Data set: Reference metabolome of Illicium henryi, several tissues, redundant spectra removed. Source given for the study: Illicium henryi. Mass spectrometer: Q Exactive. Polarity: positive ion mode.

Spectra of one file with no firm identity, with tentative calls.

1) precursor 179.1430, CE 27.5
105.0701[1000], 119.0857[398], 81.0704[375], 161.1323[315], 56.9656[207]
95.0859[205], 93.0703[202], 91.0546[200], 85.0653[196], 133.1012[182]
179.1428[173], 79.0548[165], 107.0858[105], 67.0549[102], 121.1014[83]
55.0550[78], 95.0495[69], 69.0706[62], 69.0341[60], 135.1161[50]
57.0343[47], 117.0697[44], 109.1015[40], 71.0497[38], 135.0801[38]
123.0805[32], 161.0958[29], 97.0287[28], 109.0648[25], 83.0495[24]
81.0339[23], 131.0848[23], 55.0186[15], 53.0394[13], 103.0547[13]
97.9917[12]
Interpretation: C12H19O+; most likely C12H18O as [M+H]+. No structure assigned. Confidence 0.80.
Fragment ions: 55.0550 = C4H7+ | 57.0343 = C3H5O+ | 67.0549 = C5H7+ | 69.0341 = C4H5O+ | 69.0706 = C5H9+ | 79.0548 = C6H7+ | 81.0704 = C6H9+ (C6H10O lost) | 85.0653 = C5H9O+ (C7H10 lost) | 91.0546 = C7H7+ (C5H12O lost) | 93.0703 = C7H9+ (C5H10O lost) | 95.0495 = C6H7O+ (C6H12 lost) | 95.0859 = C7H11+ (C5H8O lost) | 105.0701 = C8H9+ (C4H10O lost) | 107.0858 = C8H11+ (C4H8O lost) | 109.1015 = C8H13+ (C4H6O lost) | 117.0697 = C9H9+ (C3H10O lost) | 119.0857 = C9H11+ (C3H8O lost) | 121.1014 = C9H13+ (C3H6O lost) | 133.1012 = C10H13+ (C2H6O lost) | 135.1161 = C10H15+ (C2H4O lost) | 161.1323 = C12H17+ (H2O lost) | 179.1428 = precursor

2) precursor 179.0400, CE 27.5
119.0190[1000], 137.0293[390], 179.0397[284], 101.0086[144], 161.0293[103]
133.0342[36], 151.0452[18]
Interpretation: Neutral losses: H2O to 161.0293, C2H2O to 137.0293, C2H4O2 to 119.0190.

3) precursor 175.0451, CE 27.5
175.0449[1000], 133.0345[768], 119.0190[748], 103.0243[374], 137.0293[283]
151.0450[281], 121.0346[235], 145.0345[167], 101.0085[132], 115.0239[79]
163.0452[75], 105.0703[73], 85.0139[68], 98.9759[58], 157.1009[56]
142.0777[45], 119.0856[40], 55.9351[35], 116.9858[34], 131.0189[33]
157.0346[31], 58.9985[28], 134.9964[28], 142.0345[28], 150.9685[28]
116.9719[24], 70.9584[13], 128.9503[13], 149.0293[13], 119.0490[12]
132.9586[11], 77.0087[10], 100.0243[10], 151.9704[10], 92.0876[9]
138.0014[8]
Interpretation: Neutral losses: CH2O to 145.0345, C2H2O to 133.0345, C2H4O2 to 115.0239.

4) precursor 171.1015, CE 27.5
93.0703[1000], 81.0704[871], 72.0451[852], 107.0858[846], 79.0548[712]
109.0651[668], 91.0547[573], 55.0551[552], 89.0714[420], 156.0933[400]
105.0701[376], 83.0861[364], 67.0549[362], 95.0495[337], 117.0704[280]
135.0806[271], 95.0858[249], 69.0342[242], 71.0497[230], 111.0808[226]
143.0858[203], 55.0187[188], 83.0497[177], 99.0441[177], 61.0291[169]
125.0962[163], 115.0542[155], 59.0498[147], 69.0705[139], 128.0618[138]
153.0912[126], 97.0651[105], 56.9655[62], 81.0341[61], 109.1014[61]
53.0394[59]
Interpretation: C9H15O3+; most likely C9H14O3 as [M+H]+. No structure assigned. Confidence 0.76.
Fragment ions: 53.0394 = C4H5+ | 55.0187 = C3H3O+ | 55.0551 = C4H7+ | 59.0498 = C3H7O+ | 61.0291 = C2H5O2+ | 67.0549 = C5H7+ | 69.0342 = C4H5O+ | 69.0705 = C5H9+ | 71.0497 = C4H7O+ | 79.0548 = C6H7+ (C3H8O3 lost) | 81.0341 = C5H5O+ (C4H10O2 lost) | 81.0704 = C6H9+ (C3H6O3 lost) | 83.0497 = C5H7O+ (C4H8O2 lost) | 83.0861 = C6H11+ (C3H4O3 lost) | 91.0547 = C7H7+ (C2H8O3 lost) | 93.0703 = C7H9+ (C2H6O3 lost) | 95.0495 = C6H7O+ (C3H8O2 lost) | 95.0858 = C7H11+ (C2H4O3 lost) | 97.0651 = C6H9O+ (C3H6O2 lost) | 99.0441 = C5H7O2+ (C4H8O lost) | 105.0701 = C8H9+ (CH6O3 lost) | 107.0858 = C8H11+ (CH2O2 + H2O lost) | 109.0651 = C7H9O+ (C2H6O2 lost) | 109.1014 = C8H13+ (CH2O3 lost) | 111.0808 = C7H11O+ (C2H4O2 lost) | 117.0704 = C9H9+ (3 H2O lost) | 125.0962 = C8H13O+ (CH2O2 lost) | 135.0806 = C9H11O+ (2 H2O lost) | 153.0912 = C9H13O2+ (H2O lost)

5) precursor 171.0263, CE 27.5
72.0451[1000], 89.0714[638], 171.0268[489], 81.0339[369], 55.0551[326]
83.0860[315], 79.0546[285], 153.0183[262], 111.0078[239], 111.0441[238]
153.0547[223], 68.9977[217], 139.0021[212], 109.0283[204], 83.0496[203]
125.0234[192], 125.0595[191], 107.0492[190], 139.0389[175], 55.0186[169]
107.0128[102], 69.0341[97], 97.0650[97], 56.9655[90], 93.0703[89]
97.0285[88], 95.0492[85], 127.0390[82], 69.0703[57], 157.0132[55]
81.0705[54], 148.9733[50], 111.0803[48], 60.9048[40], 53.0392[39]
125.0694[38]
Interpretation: Best ion formula, uncertain: C5H8NaO5+. The call may need more than this one scan. Much of the strong signal is not assigned to this ion.

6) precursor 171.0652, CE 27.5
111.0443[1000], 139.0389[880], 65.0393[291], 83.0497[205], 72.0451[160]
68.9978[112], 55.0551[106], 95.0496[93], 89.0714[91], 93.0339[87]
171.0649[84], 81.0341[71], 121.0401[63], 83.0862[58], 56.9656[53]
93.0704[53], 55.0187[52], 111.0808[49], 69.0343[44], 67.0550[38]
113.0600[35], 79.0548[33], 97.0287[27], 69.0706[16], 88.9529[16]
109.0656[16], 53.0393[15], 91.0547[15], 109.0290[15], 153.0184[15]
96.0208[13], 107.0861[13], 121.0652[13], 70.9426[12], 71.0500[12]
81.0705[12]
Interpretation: C8H11O4+; most likely C8H10O4 as [M+H]+. No structure assigned. Confidence 0.89.
Fragment ions: 55.0187 = C3H3O+ | 55.0551 = C4H7+ | 65.0393 = C5H5+ | 68.9978 = C3HO2+ | 69.0343 = C4H5O+ | 81.0341 = C5H5O+ (C3H6O3 lost) | 83.0497 = C5H7O+ (C3H4O3 lost) | 83.0862 = C6H11+ (C2O4 lost) | 93.0339 = C6H5O+ (C2H6O3 lost) | 93.0704 = C7H9+ (CH2O4 lost) | 95.0496 = C6H7O+ (C2H4O3 lost) | 111.0443 = C6H7O2+ (C2H4O2 lost) | 139.0389 = C7H7O3+ (CH4O lost) | 171.0649 = precursor

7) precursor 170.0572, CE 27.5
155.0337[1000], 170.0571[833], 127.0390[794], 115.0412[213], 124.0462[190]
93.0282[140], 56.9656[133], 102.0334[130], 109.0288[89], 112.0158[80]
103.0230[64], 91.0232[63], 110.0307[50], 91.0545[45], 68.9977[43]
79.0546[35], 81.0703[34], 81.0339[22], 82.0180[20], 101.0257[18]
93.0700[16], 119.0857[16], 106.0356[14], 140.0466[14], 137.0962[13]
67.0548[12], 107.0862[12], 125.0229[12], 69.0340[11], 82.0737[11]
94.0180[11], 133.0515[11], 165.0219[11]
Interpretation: Small ions: 127.0390 C6H7O3+, 109.0288 C6H5O2+.

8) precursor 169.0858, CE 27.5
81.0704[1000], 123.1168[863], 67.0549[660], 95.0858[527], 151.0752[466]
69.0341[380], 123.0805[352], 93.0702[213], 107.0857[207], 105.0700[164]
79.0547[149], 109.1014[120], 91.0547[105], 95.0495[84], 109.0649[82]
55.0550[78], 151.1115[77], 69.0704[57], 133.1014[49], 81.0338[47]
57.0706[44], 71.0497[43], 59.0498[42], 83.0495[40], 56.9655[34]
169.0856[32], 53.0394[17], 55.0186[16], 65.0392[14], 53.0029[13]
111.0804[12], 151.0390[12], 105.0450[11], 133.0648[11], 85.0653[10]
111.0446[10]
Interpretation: C9H13O3+; most likely C9H12O3 as [M+H]+. No structure assigned. Confidence 0.73.
Fragment ions: 55.0550 = C4H7+ | 57.0706 = C4H9+ | 59.0498 = C3H7O+ | 67.0549 = C5H7+ | 69.0341 = C4H5O+ | 69.0704 = C5H9+ | 71.0497 = C4H7O+ (C5H6O2 lost) | 79.0547 = C6H7+ (C3H6O3 lost) | 81.0338 = C5H5O+ (C4H8O2 lost) | 81.0704 = C6H9+ (C3H4O3 lost) | 83.0495 = C5H7O+ (C4H6O2 lost) | 91.0547 = C7H7+ (C2H6O3 lost) | 93.0702 = C7H9+ (C2H4O3 lost) | 95.0495 = C6H7O+ (C3H6O2 lost) | 95.0858 = C7H11+ (C2H2O3 lost) | 105.0700 = C8H9+ (CH2O2 + H2O lost) | 107.0857 = C8H11+ (CH2O3 lost) | 109.0649 = C7H9O+ (C2H4O2 lost) | 123.0805 = C8H11O+ (CH2O2 lost) | 151.0752 = C9H11O2+ (H2O lost) | 169.0856 = precursor
